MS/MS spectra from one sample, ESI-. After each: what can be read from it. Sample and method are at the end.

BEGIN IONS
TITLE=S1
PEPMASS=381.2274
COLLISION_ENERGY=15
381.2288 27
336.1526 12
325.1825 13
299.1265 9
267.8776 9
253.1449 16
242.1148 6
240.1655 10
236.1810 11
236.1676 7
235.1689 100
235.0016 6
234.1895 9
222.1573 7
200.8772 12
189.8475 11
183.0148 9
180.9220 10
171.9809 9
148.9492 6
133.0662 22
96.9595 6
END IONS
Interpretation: Ion formula probably C21H33O6-. Retention 459 s.

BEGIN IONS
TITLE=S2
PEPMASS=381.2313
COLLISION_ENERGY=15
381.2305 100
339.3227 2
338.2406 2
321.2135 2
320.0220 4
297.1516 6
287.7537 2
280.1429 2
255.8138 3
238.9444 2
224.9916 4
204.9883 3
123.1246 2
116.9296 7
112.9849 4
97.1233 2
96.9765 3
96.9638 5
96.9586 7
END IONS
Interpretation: Ion formula probably C18H37O6S-. The call may need more than this one scan. Retention 704 s.

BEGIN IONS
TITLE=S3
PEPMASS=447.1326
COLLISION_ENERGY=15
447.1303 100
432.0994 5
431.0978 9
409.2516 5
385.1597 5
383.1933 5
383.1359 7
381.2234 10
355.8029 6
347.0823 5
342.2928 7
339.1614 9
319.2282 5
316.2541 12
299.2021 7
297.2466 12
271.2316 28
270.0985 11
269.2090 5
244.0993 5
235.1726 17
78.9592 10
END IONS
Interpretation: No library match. Formula: undetermined. Retention 462 s.

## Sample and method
Instrument: Waters SYNAPT G2-S
